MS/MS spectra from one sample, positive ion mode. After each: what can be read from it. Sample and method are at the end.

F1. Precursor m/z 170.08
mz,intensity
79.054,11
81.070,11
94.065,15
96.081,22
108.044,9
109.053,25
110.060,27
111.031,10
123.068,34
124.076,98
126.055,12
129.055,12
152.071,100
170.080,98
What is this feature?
Fragments with one fitting formula: 129.055 C6H9O3+, 126.055 C6H8NO2+, 110.060 C6H8NO+, 108.044 C6H6NO+, 96.081 C6H10N+, 94.065 C6H8N+, 81.070 C6H9+, 79.054 C6H7+. Retention 495 s.

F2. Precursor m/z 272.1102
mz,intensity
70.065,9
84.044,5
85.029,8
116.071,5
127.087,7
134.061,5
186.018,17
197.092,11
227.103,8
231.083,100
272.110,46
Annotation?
Fragments with one fitting formula: 85.029 C4H5O2+, 84.044 C4H6NO+, 70.065 C4H8N+. Retention 496 s.

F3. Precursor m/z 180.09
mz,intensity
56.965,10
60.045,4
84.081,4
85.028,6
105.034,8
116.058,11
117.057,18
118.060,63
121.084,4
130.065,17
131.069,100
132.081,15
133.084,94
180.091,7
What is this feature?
Not annotated. Retention 496 s.

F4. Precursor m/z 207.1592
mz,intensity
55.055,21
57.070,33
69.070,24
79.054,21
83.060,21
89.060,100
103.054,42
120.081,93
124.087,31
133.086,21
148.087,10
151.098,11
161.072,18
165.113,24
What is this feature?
Fragments with one fitting formula: 165.113 C8H13N4+, 151.098 C7H11N4+, 148.087 C8H10N3+, 133.086 C6H13O3+, 124.087 C6H10N3+, 120.081 C8H10N+, 89.060 C4H9O2+, 83.060 C4H7N2+, 57.070 C4H9+. Possible markers: 133.086 (polyethylene glycol unit), 120.081 (phenylalanine immonium), 89.060 (polyethylene glycol unit). Retention 497 s.

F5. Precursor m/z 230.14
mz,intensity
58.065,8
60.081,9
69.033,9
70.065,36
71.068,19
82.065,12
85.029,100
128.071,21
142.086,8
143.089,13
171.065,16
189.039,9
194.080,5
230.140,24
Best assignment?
Fragments with one fitting formula: 142.086 C7H12NO2+, 128.071 C6H10NO2+, 85.029 C4H5O2+, 82.065 C5H8N+, 70.065 C4H8N+, 69.033 C4H5O+, 60.081 C3H10N+, 58.065 C3H8N+. Possible markers: 85.029 (the acylcarnitine marker), 70.065 (proline immonium). Retention 497 s.

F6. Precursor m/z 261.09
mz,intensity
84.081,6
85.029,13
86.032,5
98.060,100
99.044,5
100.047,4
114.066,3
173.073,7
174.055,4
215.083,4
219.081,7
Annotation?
Fragments with one fitting formula: 99.044 C5H7O2+, 98.060 C5H8NO+, 85.029 C4H5O2+, 84.081 C5H10N+. Retention 497 s.

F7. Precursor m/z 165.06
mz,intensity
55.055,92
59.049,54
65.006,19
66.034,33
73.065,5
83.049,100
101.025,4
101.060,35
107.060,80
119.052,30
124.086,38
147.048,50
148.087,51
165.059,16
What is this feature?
Fragments with one fitting formula: 101.060 C5H9O2+, 59.049 C3H7O+, 55.055 C4H7+. Retention 497 s.

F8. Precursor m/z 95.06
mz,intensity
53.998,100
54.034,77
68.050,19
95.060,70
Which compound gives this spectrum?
Fragments with one fitting formula: 68.050 C4H6N+, 54.034 C3H4N+. Retention 498 s.

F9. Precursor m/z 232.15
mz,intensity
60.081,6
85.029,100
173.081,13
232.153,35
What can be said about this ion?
Not annotated. Retention 498 s.

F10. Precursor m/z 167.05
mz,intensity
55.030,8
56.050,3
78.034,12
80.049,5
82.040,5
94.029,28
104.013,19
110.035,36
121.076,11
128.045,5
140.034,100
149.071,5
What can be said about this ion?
Fragments with one fitting formula: 121.076 C7H9N2+. Retention 499 s.

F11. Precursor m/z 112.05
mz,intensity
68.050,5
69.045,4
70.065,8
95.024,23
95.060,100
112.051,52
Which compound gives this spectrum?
Fragments with one fitting formula: 95.024 C4H3N2O+, 68.050 C4H6N+. Retention 500 s.

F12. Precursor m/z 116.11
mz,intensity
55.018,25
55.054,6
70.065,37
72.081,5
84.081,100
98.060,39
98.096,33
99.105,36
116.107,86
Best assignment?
Unassigned. Retention 501 s.

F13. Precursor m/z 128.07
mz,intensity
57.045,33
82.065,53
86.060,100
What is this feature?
Fragments with one fitting formula: 86.060 C4H8NO+, 82.065 C5H8N+, 57.045 C2H5N2+. Retention 501 s.

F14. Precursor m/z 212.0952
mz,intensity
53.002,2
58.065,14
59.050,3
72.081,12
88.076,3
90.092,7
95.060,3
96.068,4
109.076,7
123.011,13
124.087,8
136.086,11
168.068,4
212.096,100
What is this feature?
Fragments with one fitting formula: 124.087 C6H10N3+, 109.076 C6H9N2+, 95.060 C5H7N2+, 90.092 C4H12NO+, 88.076 C4H10NO+, 72.081 C4H10N+, 59.050 C3H7O+, 58.065 C3H8N+. Retention 501 s.

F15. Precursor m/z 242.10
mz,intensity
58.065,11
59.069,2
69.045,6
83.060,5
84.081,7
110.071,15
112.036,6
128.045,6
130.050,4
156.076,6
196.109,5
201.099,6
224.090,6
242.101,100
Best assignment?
Fragments with one fitting formula: 130.050 C5H8NO3+, 84.081 C5H10N+, 83.060 C4H7N2+, 69.045 C3H5N2+, 58.065 C3H8N+. Possible markers: 84.081 (lysine or pipecolate immonium). Retention 502 s.

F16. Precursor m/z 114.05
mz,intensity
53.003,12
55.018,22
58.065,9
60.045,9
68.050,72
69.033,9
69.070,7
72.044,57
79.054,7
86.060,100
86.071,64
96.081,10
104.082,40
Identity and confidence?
Fragments with one fitting formula: 69.070 C5H9+. Retention 502 s.

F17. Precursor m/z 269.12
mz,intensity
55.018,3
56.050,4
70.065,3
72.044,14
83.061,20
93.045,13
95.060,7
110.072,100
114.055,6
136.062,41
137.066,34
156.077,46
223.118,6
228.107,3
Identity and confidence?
Fragments with one fitting formula: 110.072 C5H8N3+. Possible markers: 110.072 (histidine immonium). Retention 502 s.

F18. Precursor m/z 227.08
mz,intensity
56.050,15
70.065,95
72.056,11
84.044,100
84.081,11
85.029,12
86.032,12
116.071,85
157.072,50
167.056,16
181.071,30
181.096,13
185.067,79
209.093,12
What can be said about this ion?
Fragments with one fitting formula: 116.071 C5H10NO2+, 85.029 C4H5O2+, 84.081 C5H10N+, 84.044 C4H6NO+, 72.056 C2H6N3+, 70.065 C4H8N+, 56.050 C3H6N+. Possible markers: 84.044 (glutamate or glutamine fragment), 70.065 (proline immonium). Retention 502 s.

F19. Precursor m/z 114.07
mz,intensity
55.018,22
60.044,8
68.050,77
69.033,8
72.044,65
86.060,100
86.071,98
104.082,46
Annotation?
Unassigned. Retention 503 s.

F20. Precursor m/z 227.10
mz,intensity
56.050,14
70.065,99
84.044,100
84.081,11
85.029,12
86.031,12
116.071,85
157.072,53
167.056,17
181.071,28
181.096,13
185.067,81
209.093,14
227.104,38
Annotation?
Fragments with one fitting formula: 116.071 C5H10NO2+, 85.029 C4H5O2+, 84.081 C5H10N+, 84.044 C4H6NO+, 70.065 C4H8N+, 56.050 C3H6N+. Possible markers: 84.044 (glutamate or glutamine fragment), 70.065 (proline immonium). Retention 503 s.

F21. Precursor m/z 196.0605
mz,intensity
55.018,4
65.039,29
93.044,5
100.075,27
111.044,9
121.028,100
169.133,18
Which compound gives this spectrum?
Fragments with one fitting formula: 111.044 C6H7O2+, 65.039 C5H5+. Retention 503 s.

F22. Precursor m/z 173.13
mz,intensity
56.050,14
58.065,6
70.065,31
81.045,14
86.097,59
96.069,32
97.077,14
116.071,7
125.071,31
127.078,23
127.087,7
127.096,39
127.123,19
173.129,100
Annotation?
Fragments with one fitting formula: 127.123 C7H15N2+, 116.071 C5H10NO2+, 97.077 C5H9N2+, 86.097 C5H12N+, 70.065 C4H8N+, 58.065 C3H8N+, 56.050 C3H6N+. Possible markers: 86.097 (leucine or isoleucine immonium), 70.065 (proline immonium). Retention 504 s.

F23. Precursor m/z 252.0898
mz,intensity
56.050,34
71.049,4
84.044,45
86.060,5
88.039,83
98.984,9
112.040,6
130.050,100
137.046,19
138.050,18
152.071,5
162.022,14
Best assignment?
Fragments with one fitting formula: 137.046 C5H5N4O+, 130.050 C5H8NO3+, 88.039 C3H6NO2+, 86.060 C4H8NO+, 84.044 C4H6NO+, 56.050 C3H6N+. Possible markers: 84.044 (glutamate or glutamine fragment). Retention 504 s.

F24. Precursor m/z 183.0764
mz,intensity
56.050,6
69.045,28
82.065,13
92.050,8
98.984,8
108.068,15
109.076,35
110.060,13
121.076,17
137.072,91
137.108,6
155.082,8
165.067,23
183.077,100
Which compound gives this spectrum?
Fragments with one fitting formula: 155.082 C7H11N2O2+, 121.076 C7H9N2+, 110.060 C6H8NO+, 109.076 C6H9N2+, 92.050 C6H6N+, 82.065 C5H8N+, 69.045 C3H5N2+, 56.050 C3H6N+. Retention 505 s.

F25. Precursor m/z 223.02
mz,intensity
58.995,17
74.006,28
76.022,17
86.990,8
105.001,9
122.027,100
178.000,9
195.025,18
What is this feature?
Unassigned. Retention 505 s.

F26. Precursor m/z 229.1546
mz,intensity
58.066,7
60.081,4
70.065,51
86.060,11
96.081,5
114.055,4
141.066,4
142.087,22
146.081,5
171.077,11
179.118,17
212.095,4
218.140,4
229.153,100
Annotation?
Fragments with one fitting formula: 142.087 C7H12NO2+, 141.066 C6H9N2O2+, 114.055 C5H8NO2+, 96.081 C6H10N+, 86.060 C4H8NO+, 70.065 C4H8N+, 60.081 C3H10N+, 58.066 C3H8N+. Possible markers: 70.065 (proline immonium). Retention 506 s.

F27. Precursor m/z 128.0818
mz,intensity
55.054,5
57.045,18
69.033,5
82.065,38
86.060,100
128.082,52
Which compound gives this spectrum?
Fragments with one fitting formula: 86.060 C4H8NO+, 82.065 C5H8N+, 57.045 C2H5N2+. Retention 506 s.

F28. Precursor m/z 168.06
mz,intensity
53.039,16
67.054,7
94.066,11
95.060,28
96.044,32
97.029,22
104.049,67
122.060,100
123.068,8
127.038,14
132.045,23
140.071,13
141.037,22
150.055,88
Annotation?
Fragments with one fitting formula: 104.049 C7H6N+, 95.060 C5H7N2+, 67.054 C5H7+, 53.039 C4H5+. Retention 506 s.

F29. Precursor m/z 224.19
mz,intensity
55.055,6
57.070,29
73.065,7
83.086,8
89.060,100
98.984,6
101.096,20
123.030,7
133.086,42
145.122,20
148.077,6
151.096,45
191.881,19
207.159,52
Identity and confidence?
No annotation. Retention 506 s.

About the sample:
Organism: Homo sapiens
Mass spectrometer: Q Exactive
Material: urine
Method: pHILIC, Q Exactive, positive mode MS/MS
Clinical group: resistant hypertension patients
Smoking: Smoker
Extract: chloroform/methanol/water (1:3:1)
Study: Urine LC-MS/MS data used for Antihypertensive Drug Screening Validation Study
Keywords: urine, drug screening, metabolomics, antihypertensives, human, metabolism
